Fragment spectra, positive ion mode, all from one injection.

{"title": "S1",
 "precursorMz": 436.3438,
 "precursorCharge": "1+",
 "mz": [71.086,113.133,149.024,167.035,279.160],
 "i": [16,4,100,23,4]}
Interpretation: C26H46NO4+; most likely C26H42O4 as [M+NH4]+. No structure assigned. Estimated probability 0.93. Retention 11.0 min. Energy setting: 30.
Peak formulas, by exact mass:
71.086 C5H11+
149.024 C8H5O3+
167.035 C8H7O4+
Ranked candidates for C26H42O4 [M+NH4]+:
0.11 Dinonyl phthalate, CCCCCCCCCOC(=O)c1ccccc1C(=O)OCCCCCCCCC
0.05 Octyl decyl phthalate, CCCCCCCCCCOC(=O)c1ccccc1C(=O)OCCCCCCCC
0.04 1-O-heptyl 2-O-undecyl benzene-1,2-dicarboxylate, CCCCCCCCCCCOC(=O)c1ccccc1C(=O)OCCCCCCC
0.03 bis(2-ethylheptyl) benzene-1,2-dicarboxylate, CCCCCC(CC)COC(=O)c1ccccc1C(=O)OCC(CC)CCCCC
0.77 something else

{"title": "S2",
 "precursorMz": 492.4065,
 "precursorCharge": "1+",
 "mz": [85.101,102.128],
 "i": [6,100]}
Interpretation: Tentatively CCCCCCNC(=O)CCC(C)C1CCC2C3C(O)CC4CC(O)CCC4(C)C3CC(O)C12C (C30H53NO4, [M+H]+). Estimated probability 0.51. Retention 11.0 min. Energy setting: 30.
Peak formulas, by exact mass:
85.101 C6H13+
102.128 C6H16N+
Ranked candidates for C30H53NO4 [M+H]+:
0.51 CCCCCCNC(=O)CCC(C)C1CCC2C3C(O)CC4CC(O)CCC4(C)C3CC(O)C12C
0.04 CCCCCCNC(=O)CCC(C)C1CCC2C3C(O)C(O)C4CC(O)CCC4(C)C3CCC12C (in silico)
0.45 something else

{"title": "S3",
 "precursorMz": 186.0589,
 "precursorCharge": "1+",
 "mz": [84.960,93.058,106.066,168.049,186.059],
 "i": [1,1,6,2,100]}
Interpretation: Tentative composition C8H12NO2S+. The call may need more than this one scan. Estimated probability 0.84. Retention 11.0 min. Energy setting: 30.
Peak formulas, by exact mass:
93.058 C6H7N+•
106.066 C7H8N+ (CH4O2S lost)
168.049 C8H10NOS+ (H2O lost)
186.059 precursor

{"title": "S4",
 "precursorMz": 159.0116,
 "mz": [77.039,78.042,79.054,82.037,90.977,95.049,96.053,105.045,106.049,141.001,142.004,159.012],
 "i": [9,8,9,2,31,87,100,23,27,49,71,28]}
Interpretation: The ion is C6H7O3S+. Much of the strong signal is not assigned to this ion. The spectrum may be mixed. Retention 11.0 min. Energy setting: 30.

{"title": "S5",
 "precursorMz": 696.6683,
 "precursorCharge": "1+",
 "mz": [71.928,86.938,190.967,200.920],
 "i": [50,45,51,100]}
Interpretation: Reads as inorganic or metal-containing ion. Estimated probability 0.65. Retention 11.0 min. Energy setting: 30.

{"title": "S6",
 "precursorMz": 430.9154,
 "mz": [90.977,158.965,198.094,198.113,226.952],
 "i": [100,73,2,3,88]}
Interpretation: Probably not a sample metabolite as such: salt cluster ion, C6H6O12Na7+. Estimated probability 0.84. Retention 11.0 min. Energy setting: 30.

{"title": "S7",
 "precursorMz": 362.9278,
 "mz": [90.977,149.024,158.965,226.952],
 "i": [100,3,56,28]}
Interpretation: Reads as inorganic or metal-containing ion. Estimated probability 0.80. Retention 11.0 min. Energy setting: 30.

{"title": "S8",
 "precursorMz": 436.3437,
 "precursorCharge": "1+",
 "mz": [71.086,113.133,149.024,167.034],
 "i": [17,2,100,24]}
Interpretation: C26H46NO4+; most likely C26H42O4 as [M+NH4]+. No structure assigned. Class: Benzene and substituted derivatives. Estimated probability 0.93. Retention 11.0 min. Energy setting: 30.
Peak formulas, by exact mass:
71.086 C5H11+
149.024 C8H5O3+
167.034 C8H7O4+
Ranked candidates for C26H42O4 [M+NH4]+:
0.11 Dinonyl phthalate, CCCCCCCCCOC(=O)c1ccccc1C(=O)OCCCCCCCCC
0.05 Octyl decyl phthalate, CCCCCCCCCCOC(=O)c1ccccc1C(=O)OCCCCCCCC
0.04 1-O-heptyl 2-O-undecyl benzene-1,2-dicarboxylate, CCCCCCCCCCCOC(=O)c1ccccc1C(=O)OCCCCCCC
0.03 bis(2-ethylheptyl) benzene-1,2-dicarboxylate, CCCCCC(CC)COC(=O)c1ccccc1C(=O)OCC(CC)CCCCC
0.77 something else

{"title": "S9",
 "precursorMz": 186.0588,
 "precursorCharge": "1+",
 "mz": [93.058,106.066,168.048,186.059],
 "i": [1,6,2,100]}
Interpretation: Tentative composition C8H12NO2S+. The call may need more than this one scan. Estimated probability 0.79. Retention 11.1 min. Energy setting: 30.
Peak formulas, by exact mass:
93.058 C6H7N+•
106.066 C7H8N+ (CH4O2S lost)
168.048 C8H10NOS+ (H2O lost)
186.059 precursor

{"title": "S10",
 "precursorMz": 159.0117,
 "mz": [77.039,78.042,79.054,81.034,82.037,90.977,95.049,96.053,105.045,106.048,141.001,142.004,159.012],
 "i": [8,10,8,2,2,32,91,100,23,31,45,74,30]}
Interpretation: The ion is C6H7O3S+. Much of the strong signal is not assigned to this ion. The spectrum may be mixed. Retention 11.1 min. Energy setting: 30.

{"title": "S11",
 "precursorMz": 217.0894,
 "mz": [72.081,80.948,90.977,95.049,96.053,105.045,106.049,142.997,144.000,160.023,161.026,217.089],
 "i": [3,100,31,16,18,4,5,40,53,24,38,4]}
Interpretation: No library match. No formula scored well. Losses from the precursor: C4H8 to 161.026. Fragments with one fitting formula: 95.049 C6H7O+. Retention 11.1 min. Energy setting: 30.

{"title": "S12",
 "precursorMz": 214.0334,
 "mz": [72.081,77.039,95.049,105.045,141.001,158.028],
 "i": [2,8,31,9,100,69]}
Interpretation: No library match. No formula scored well. The spectrum may be mixed. Retention 11.1 min. Energy setting: 30.

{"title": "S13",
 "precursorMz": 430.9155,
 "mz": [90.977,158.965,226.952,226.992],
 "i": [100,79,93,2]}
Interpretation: Probably not a sample metabolite as such: salt cluster ion, C6H6O12Na7+. Estimated probability 0.84. Retention 11.1 min. Energy setting: 30.

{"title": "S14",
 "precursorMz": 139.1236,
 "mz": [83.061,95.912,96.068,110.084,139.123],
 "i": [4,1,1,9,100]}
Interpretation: The ion is C8H15N2+. Estimated probability 1.00. Retention 11.1 min. Energy setting: 30.
Peak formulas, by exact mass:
83.061 C4H7N2+ (C4H8 lost)
139.123 precursor
Ranked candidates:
0.20 C4mim, CCCCn1cc[n+](C)c1 as [M]+
0.09 5-butan-2-yl-2-methyl-1H-imidazole, CCC(C)c1cnc(C)[nH]1 as [M+H]+
0.05 5-butan-2-yl-1-methylimidazole, CCC(C)c1cncn1C as [M+H]+
0.66 something else

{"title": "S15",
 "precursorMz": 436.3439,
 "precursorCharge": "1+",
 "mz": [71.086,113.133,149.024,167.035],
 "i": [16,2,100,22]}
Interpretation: C26H46NO4+; most likely C26H42O4 as [M+NH4]+. No structure assigned. Estimated probability 0.93. Retention 11.1 min. Energy setting: 30.
Peak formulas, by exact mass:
71.086 C5H11+
149.024 C8H5O3+
167.035 C8H7O4+
Ranked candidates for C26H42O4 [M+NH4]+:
0.11 Dinonyl phthalate, CCCCCCCCCOC(=O)c1ccccc1C(=O)OCCCCCCCCC
0.05 Octyl decyl phthalate, CCCCCCCCCCOC(=O)c1ccccc1C(=O)OCCCCCCCC
0.04 1-O-heptyl 2-O-undecyl benzene-1,2-dicarboxylate, CCCCCCCCCCCOC(=O)c1ccccc1C(=O)OCCCCCCC
0.03 bis(2-ethylheptyl) benzene-1,2-dicarboxylate, CCCCCC(CC)COC(=O)c1ccccc1C(=O)OCC(CC)CCCCC
0.77 something else

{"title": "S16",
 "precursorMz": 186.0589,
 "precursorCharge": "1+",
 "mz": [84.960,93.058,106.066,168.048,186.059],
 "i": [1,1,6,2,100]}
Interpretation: Tentative composition C8H12NO2S+. The call may need more than this one scan. Estimated probability 0.84. Retention 11.1 min. Energy setting: 30.
Peak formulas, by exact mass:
93.058 C6H7N+•
106.066 C7H8N+ (CH4O2S lost)
168.048 C8H10NOS+ (H2O lost)
186.059 precursor

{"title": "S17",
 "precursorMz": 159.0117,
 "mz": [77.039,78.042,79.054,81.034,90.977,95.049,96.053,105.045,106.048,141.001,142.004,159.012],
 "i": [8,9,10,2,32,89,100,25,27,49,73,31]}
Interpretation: The ion is C6H7O3S+. Much of the strong signal is not assigned to this ion. The spectrum may be mixed. Retention 11.1 min. Energy setting: 30.

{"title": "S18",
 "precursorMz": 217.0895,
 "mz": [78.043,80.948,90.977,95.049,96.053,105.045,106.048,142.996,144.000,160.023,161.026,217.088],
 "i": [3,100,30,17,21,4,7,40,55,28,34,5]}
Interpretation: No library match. No formula scored well. Losses from the precursor: C4H8 to 161.026. Fragments with one fitting formula: 95.049 C6H7O+. Retention 11.1 min. Energy setting: 30.

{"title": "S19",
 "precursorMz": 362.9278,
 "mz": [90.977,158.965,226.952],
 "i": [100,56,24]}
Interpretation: Reads as inorganic or metal-containing ion. Estimated probability 0.80. Retention 11.1 min. Energy setting: 30.

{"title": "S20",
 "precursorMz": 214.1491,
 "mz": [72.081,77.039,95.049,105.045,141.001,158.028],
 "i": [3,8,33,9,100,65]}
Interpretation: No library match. No formula scored well. The spectrum may be mixed. Retention 11.1 min. Energy setting: 30.

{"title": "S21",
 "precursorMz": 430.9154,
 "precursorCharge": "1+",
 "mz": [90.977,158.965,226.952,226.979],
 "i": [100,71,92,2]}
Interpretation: Probably not a sample metabolite as such: salt cluster ion, C6H6O12Na7+. Estimated probability 0.84. Retention 11.1 min. Energy setting: 30.

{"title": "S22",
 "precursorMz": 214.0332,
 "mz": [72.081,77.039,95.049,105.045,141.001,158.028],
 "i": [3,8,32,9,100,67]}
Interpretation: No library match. No formula scored well. The spectrum may be mixed. Retention 11.1 min. Energy setting: 30.

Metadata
Organism: Homo sapiens
Acquired on: Thermo Q Exactive Plus Orbitrap
Time: time point 15
Method: CSH, positive mode
Material: jejunum lumen supernatant
This injection: factor: Time point 15
Project: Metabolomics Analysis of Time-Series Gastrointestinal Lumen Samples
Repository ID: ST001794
